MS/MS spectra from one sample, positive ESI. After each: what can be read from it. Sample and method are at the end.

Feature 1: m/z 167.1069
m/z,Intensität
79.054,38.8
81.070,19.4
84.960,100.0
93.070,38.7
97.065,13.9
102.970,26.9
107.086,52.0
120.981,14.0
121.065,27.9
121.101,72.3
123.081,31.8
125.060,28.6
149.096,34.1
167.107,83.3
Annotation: Composition C10H15O2+; not identified further. Confidence 1.00. It comes off at 2.7 min.
Assigned peaks: 167.107 C10H15O2+ (precursor); 149.096 C10H13O+ (loss of H2O); 125.060 C7H9O2+ (loss of C3H6); 123.081 C8H11O+ (loss of C2H4O); 121.101 C9H13+ (loss of CH2O2); 121.065 C8H9O+ (loss of C2H6O); 107.086 C8H11+ (loss of C2H4O2); 97.065 C6H9O+ (loss of C4H6O); 93.070 C7H9+ (loss of C3H6O2); 81.070 C6H9+ (loss of C4H6O2); 79.054 C6H7+ (loss of C4H8O2)

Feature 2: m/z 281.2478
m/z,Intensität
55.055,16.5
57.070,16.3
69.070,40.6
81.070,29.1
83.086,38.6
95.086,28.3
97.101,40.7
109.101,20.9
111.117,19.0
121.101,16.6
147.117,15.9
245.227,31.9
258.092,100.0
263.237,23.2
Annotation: Composition C18H33O2+; not identified further. Class: Fatty Acyls. Confidence 1.00. It comes off at 2.7 min.
Assigned peaks: 263.237 C18H31O+ (loss of H2O); 245.227 C18H29+ (loss of 2 H2O); 147.117 C11H15+ (loss of C7H18O2); 121.101 C9H13+ (loss of C9H20O2); 111.117 C8H15+ (loss of C10H18O2); 109.101 C8H13+ (loss of C10H20O2); 97.101 C7H13+ (loss of C11H20O2); 95.086 C7H11+ (loss of C11H22O2); 83.086 C6H11+ (loss of C12H22O2); 81.070 C6H9+; 69.070 C5H9+; 57.070 C4H9+; 55.055 C4H7+

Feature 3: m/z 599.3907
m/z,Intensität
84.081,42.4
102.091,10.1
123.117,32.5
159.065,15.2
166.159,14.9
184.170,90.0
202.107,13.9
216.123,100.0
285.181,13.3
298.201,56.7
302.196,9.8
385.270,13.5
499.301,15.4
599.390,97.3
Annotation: Tentative composition C31H55N2O9+. Confidence 0.67. It comes off at 2.7 min.
Assigned peaks: 599.390 C31H55N2O9+ (precursor); 499.301 C25H43N2O8+ (loss of C6H12O); 385.270 C20H37N2O5+; 302.196 C15H28NO5+; 298.201 C16H28NO4+; 285.181 C14H25N2O4+; 216.123 C10H18NO4+; 202.107 C9H16NO4+; 184.170 C11H22NO+; 166.159 C11H20N+; 159.065 C7H11O4+; 123.117 C9H15+; 102.091 C5H12NO+; 84.081 C5H10N+

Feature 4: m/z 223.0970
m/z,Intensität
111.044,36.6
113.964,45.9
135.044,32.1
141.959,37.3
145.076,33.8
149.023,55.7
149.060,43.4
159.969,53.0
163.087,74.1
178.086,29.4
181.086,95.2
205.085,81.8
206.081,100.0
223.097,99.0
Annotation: Likely formula C12H14O4 ([M+H]+, ion C12H15O4+). It comes off at 2.8 min.

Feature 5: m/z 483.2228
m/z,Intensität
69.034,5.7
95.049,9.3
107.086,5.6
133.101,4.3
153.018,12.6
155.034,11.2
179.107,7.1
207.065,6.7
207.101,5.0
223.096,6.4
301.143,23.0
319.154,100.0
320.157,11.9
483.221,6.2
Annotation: Tentative composition C24H35O10+. Confidence 0.65. It comes off at 3.0 min.
Assigned peaks: 483.221 C24H35O10+ (precursor); 319.154 C18H23O5+ (loss of C6H12O5); 301.143 C18H21O4+ (loss of C6H14O6); 223.096 C12H15O4+; 207.101 C12H15O3+; 207.065 C11H11O4+; 179.107 C11H15O2+; 155.034 C7H7O4+; 153.018 C7H5O4+; 133.101 C10H13+; 107.086 C8H11+; 95.049 C6H7O+; 69.034 C4H5O+

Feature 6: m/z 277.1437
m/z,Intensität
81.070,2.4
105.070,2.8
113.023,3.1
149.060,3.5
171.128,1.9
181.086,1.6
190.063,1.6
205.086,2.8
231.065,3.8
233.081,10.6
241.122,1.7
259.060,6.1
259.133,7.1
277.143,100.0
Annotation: Precursor loses H2O to 259.133, 2 H2O to 241.122. Fragments with one fitting formula: 113.023 C5H5O3+, 105.070 C8H9+, 81.070 C6H9+. It comes off at 3.0 min.

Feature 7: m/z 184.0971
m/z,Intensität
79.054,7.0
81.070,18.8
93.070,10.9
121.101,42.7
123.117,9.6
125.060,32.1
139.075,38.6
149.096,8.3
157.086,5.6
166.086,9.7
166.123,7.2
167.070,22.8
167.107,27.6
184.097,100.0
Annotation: Likely formula C9H13NO3 ([M+H]+, ion C9H14NO3+). Confidence 0.91. It comes off at 3.0 min.
Candidates for C9H13NO3 [M+H]+, with the chance of each: 3-Aipta, CC(=O)C1=C(O)C(C(C)C)NC1=O 20%; other 80%
Assigned peaks: 184.097 C9H14NO3+ (precursor); 167.070 C9H11O3+ (loss of NH3); 166.086 C9H12NO2+ (loss of H2O); 157.086 C8H13O3+ (loss of HCN); 139.075 C8H11O2+ (loss of CH3NO); 125.060 C7H9O2+ (loss of C2H5NO); 93.070 C7H9+ (loss of C2H5NO3); 81.070 C6H9+ (loss of C3H5NO3); 79.054 C6H7+ (loss of C3H7NO3)

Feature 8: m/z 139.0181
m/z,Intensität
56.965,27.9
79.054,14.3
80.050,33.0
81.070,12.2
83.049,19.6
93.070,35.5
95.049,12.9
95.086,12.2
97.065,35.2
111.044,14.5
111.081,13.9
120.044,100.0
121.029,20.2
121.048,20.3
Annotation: Unknown. It comes off at 3.0 min.

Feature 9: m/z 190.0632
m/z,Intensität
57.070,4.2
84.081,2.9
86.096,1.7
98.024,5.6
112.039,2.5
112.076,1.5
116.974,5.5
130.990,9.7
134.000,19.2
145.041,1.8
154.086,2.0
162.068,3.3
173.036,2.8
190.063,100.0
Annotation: Likely formula C8H12ClNO2 ([M+H]+, ion C8H13ClNO2+). Confidence 0.77. It comes off at 3.1 min.
Assigned peaks: 190.063 C8H13ClNO2+ (precursor); 173.036 C8H10ClO2+ (loss of NH3); 162.068 C7H13ClNO+ (loss of CO); 154.086 C8H12NO2+ (loss of HCl); 145.041 C7H10ClO+ (loss of CH3NO); 134.000 C4H5ClNO2+ (loss of C4H8); 130.990 C5H4ClO2+ (loss of C3H9N); 116.974 C4H2ClO2+ (loss of C4H11N); 112.076 C6H10NO+ (loss of C2H3ClO); 112.039 C5H6NO2+ (loss of C3H7Cl); 98.024 C4H4NO2+ (loss of C4H9Cl); 86.096 C5H12N+ (loss of C3HClO2); 84.081 C5H10N+ (loss of C3H3ClO2); 57.070 C4H9+ (loss of C4H4ClNO2)

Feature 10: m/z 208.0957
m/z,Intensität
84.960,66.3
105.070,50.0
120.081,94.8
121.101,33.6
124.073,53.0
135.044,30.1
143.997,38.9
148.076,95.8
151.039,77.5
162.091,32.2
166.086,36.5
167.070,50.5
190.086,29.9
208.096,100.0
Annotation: Tentative composition C11H14NO3+. Confidence 0.83. It comes off at 3.1 min.
Assigned peaks: 208.096 C11H14NO3+ (precursor); 190.086 C11H12NO2+ (loss of H2O); 167.070 C9H11O3+ (loss of C2H3N); 166.086 C9H12NO2+ (loss of C2H2O); 162.091 C10H12NO+ (loss of CH2O2); 151.039 C8H7O3+ (loss of C3H7N); 148.076 C9H10NO+ (loss of C2H4O2); 135.044 C8H7O2+ (loss of C3H7NO); 121.101 C9H13+ (loss of C2HNO3); 120.081 C8H10N+ (loss of C3H4O3); 105.070 C8H9+ (loss of C3H5NO3)

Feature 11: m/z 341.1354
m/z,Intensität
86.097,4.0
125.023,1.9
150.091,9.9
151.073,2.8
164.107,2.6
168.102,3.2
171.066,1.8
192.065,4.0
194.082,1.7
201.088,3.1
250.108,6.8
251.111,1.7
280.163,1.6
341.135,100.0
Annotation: Fragments with one fitting formula: 171.066 C8H11O4+, 164.107 C10H14NO+, 150.091 C9H12NO+, 125.023 C6H5O3+, 86.097 C5H12N+. Possible markers: 86.097 (leucine or isoleucine immonium). It comes off at 3.3 min.

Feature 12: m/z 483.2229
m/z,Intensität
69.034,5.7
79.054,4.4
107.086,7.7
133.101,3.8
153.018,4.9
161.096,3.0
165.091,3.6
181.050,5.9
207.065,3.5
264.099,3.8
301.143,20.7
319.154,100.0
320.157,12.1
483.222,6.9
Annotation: Tentative composition C24H35O10+. Confidence 0.65. It comes off at 3.4 min.
Assigned peaks: 483.222 C24H35O10+ (precursor); 319.154 C18H23O5+ (loss of C6H12O5); 301.143 C18H21O4+ (loss of C6H14O6); 181.050 C9H9O4+; 153.018 C7H5O4+; 107.086 C8H11+; 79.054 C6H7+; 69.034 C4H5O+

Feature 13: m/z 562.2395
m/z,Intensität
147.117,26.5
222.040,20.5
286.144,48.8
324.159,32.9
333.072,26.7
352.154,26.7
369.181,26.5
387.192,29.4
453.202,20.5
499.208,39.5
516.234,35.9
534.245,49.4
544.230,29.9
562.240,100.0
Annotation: Tentative composition C27H36N3O10+. Another ion of the same compound would help confirm this. Confidence 0.76. It comes off at 3.4 min.
Assigned peaks: 562.240 C27H36N3O10+ (precursor); 544.230 C27H34N3O9+ (loss of H2O); 534.245 C26H36N3O9+ (loss of CO); 516.234 C26H34N3O8+ (loss of CH2O2); 499.208 C26H31N2O8+ (loss of CH5NO2); 453.202 C25H29N2O6+ (loss of C2H7NO4); 387.192 C21H27N2O5+ (loss of C6H9NO5); 369.181 C21H25N2O4+ (loss of C6H11NO6); 352.154 C21H22NO4+; 333.072 C15H13N2O7+; 324.159 C20H22NO3+; 286.144 C17H20NO3+; 222.040 C10H8NO5+; 147.117 C11H15+

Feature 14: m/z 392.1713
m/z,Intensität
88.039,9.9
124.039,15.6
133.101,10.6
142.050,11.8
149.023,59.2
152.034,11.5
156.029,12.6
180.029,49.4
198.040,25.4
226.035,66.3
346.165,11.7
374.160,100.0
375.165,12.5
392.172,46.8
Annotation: Likely formula C20H25NO7 ([M+H]+, ion C20H26NO7+). Confidence 0.82. It comes off at 3.4 min.
Assigned peaks: 392.172 C20H26NO7+ (precursor); 374.160 C20H24NO6+ (loss of H2O); 346.165 C19H24NO5+ (loss of CH2O2); 226.035 C9H8NO6+ (loss of C11H18O); 198.040 C8H8NO5+ (loss of C12H18O2); 180.029 C8H6NO4+; 156.029 C6H6NO4+; 152.034 C7H6NO3+; 149.023 C8H5O3+; 142.050 C6H8NO3+; 133.101 C10H13+; 124.039 C6H6NO2+; 88.039 C3H6NO2+

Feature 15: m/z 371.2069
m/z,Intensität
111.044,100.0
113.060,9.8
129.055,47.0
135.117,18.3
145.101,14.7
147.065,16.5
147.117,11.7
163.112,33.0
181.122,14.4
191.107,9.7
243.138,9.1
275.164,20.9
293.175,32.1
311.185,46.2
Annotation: Likely formula C19H30O7 ([M+H]+, ion C19H31O7+). Confidence 0.88. It comes off at 3.6 min.
Assigned peaks: 311.185 C17H27O5+ (loss of C2H4O2); 293.175 C17H25O4+ (loss of C2H6O3); 275.164 C17H23O3+ (loss of C2H8O4); 243.138 C16H19O2+ (loss of C3H12O5); 191.107 C12H15O2+ (loss of C7H16O5); 181.122 C11H17O2+ (loss of C8H14O5); 163.112 C11H15O+; 147.117 C11H15+; 147.065 C6H11O4+; 145.101 C11H13+; 135.117 C10H15+; 129.055 C6H9O3+; 113.060 C6H9O2+; 111.044 C6H7O2+

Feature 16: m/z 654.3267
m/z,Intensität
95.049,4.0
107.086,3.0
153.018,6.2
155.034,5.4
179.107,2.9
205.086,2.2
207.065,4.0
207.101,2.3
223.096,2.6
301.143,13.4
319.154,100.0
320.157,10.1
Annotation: Likely formula C18H22O5 ([2M+NH4]+, ion C36H48NO10+). Another ion of the same compound would help confirm this. Confidence 0.86. It comes off at 3.6 min.
Assigned peaks: 319.154 C18H23O5+; 301.143 C18H21O4+; 155.034 C7H7O4+; 153.018 C7H5O4+; 95.049 C6H7O+

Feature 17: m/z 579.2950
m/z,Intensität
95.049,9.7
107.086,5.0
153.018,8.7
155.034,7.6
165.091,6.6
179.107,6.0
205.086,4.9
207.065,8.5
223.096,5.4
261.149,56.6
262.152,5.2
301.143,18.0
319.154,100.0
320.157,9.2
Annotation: Formula candidates: C34H43O8+, score 0.85. Assuming C34H43O8+: assigned ions: 319.154 C18H23O5+, 301.143 C18H21O4+, 261.149 C16H21O3+, 223.096 C12H15O4+, 207.065 C11H11O4+, 205.086 C12H13O3+, 179.107 C11H15O2+, 165.091 C10H13O2+, 155.034 C7H7O4+, 153.018 C7H5O4+, 107.086 C8H11+, 95.049 C6H7O+. It comes off at 3.7 min.

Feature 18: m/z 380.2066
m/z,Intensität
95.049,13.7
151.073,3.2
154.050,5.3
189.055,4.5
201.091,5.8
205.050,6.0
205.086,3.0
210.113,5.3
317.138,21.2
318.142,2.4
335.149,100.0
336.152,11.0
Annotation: Likely formula C20H26O6 ([M+NH4]+, ion C20H30NO6+). Confidence 0.86. It comes off at 3.7 min.
Assigned peaks: 335.149 C18H23O6+ (loss of C2H7N); 317.138 C18H21O5+ (loss of C2H9NO); 210.113 C11H16NO3+ (loss of C9H14O3); 205.050 C11H9O4+ (loss of C9H21NO2); 201.091 C13H13O2+ (loss of C7H17NO4); 189.055 C11H9O3+ (loss of C9H21NO3); 154.050 C7H8NO3+; 95.049 C6H7O+

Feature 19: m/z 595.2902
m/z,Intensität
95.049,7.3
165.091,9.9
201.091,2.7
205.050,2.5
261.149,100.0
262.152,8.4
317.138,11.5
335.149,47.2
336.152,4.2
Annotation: Fragments with one fitting formula: 165.091 C10H13O2+, 95.049 C6H7O+. It comes off at 3.7 min.

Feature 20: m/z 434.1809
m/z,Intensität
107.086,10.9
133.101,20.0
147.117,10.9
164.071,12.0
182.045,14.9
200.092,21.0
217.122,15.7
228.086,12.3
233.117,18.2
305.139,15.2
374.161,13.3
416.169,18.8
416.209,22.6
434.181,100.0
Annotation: Composition C22H28NO8+; not identified further. Confidence 0.94. It comes off at 3.8 min.
Assigned peaks: 434.181 C22H28NO8+ (precursor); 374.161 C20H24NO6+ (loss of C2H4O2); 305.139 C17H21O5+ (loss of C5H7NO3); 233.117 C14H17O3+; 228.086 C10H14NO5+; 217.122 C14H17O2+; 200.092 C9H14NO4+; 182.045 C8H8NO4+; 164.071 C9H10NO2+; 147.117 C11H15+; 133.101 C10H13+; 107.086 C8H11+

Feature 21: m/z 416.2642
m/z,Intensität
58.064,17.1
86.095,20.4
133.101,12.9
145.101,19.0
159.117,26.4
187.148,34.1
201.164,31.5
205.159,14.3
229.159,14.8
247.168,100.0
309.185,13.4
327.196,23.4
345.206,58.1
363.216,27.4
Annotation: Likely formula C21H34O7 ([M+NH4]+, ion C21H38NO7+). Confidence 0.87. It comes off at 3.8 min.
Assigned peaks: 363.216 C21H31O5+ (loss of 2 H2O + NH3); 345.206 C21H29O4+ (loss of H9NO3); 327.196 C21H27O3+ (loss of H11NO4); 205.159 C14H21O+; 201.164 C15H21+; 187.148 C14H19+; 159.117 C12H15+; 145.101 C11H13+; 133.101 C10H13+

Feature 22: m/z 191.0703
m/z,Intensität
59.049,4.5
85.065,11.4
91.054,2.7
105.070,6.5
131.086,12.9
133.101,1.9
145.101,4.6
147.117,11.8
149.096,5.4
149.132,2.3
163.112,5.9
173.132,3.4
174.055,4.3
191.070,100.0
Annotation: Likely formula C11H10O3 ([M+H]+, ion C11H11O3+). It comes off at 3.8 min.

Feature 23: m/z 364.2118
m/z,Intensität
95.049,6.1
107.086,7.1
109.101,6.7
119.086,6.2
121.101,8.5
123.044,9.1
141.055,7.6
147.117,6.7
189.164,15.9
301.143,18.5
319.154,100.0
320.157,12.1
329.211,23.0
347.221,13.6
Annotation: Tentative composition C20H30NO5+. A better scan would help confirm this. Confidence 0.83. It comes off at 3.9 min.
Assigned peaks: 319.154 C18H23O5+ (loss of C2H7N); 301.143 C18H21O4+ (loss of C2H9NO); 189.164 C14H21+ (loss of C6H9NO5); 147.117 C11H15+; 141.055 C7H9O3+; 123.044 C7H7O2+; 121.101 C9H13+; 119.086 C9H11+; 109.101 C8H13+; 107.086 C8H11+; 95.049 C6H7O+

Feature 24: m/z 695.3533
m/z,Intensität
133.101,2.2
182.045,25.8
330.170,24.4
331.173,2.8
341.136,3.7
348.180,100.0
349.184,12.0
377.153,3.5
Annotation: Tentative composition C38H51N2O10+. Confidence 0.53. It comes off at 3.9 min.
Assigned peaks: 348.180 C19H26NO5+; 330.170 C19H24NO4+; 182.045 C8H8NO4+

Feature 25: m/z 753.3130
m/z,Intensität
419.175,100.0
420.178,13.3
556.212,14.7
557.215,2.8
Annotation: Formula candidates: C41H45N4O10+, score 0.16. It comes off at 4.0 min.

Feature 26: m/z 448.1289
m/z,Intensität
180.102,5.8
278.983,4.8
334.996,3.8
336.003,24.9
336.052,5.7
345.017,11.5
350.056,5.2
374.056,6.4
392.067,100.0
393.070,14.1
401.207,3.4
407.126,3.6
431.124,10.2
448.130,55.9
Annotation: Reads as metal adduct ion. Confidence 0.50. It comes off at 4.0 min.

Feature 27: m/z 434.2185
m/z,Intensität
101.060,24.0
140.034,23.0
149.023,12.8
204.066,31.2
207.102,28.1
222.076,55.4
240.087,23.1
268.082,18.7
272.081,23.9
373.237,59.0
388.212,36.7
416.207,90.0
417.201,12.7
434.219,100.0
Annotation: Tentative composition C23H32NO7+. Confidence 0.56. It comes off at 4.0 min.
Assigned peaks: 434.219 C23H32NO7+ (precursor); 416.207 C23H30NO6+ (loss of H2O); 388.212 C22H30NO5+ (loss of CH2O2); 268.082 C12H14NO6+ (loss of C11H18O); 240.087 C11H14NO5+ (loss of C12H18O2); 222.076 C11H12NO4+; 207.102 C12H15O3+; 204.066 C11H10NO3+; 149.023 C8H5O3+; 140.034 C6H6NO3+; 101.060 C5H9O2+

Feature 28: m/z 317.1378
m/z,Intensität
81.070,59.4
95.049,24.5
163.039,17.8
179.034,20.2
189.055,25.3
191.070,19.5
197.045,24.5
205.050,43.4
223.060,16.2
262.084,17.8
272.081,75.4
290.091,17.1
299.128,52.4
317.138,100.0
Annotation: Tentative composition C18H21O5+. Confidence 0.65. It comes off at 4.0 min.
Assigned peaks: 317.138 C18H21O5+ (precursor); 299.128 C18H19O4+ (loss of H2O); 262.084 C14H14O5+•; 223.060 C11H11O5+ (loss of C7H10); 205.050 C11H9O4+ (loss of C7H12O); 197.045 C9H9O5+ (loss of C9H12); 191.070 C11H11O3+ (loss of C7H10O2); 189.055 C11H9O3+ (loss of C7H12O2); 179.034 C9H7O4+ (loss of C9H14O); 163.039 C9H7O3+ (loss of C9H14O2); 95.049 C6H7O+; 81.070 C6H9+

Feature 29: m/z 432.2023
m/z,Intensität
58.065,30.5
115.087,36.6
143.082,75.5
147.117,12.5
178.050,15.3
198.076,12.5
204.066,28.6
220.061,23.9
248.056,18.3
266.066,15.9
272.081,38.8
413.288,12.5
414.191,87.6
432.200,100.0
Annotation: Composition C23H30NO7+; not identified further. A better scan would help confirm this. Confidence 0.94. It comes off at 4.1 min.
Assigned peaks: 432.200 C23H30NO7+ (precursor); 414.191 C23H28NO6+ (loss of H2O); 266.066 C12H12NO6+ (loss of C11H18O); 248.056 C12H10NO5+ (loss of C11H20O2); 220.061 C11H10NO4+; 204.066 C11H10NO3+; 198.076 C9H12NO4+; 178.050 C9H8NO3+; 147.117 C11H15+; 58.065 C3H8N+

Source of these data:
Species: Alternaria
Instrument: Q Exactive
Study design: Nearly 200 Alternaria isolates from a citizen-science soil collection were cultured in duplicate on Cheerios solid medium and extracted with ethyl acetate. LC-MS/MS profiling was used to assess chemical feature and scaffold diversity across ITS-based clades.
Material: fungal culture extract
Time: 3 weeks
Method: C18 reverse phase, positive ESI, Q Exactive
Extract: ethyl acetate
Title: Chemical and Genetic Fungal Diversity
Repository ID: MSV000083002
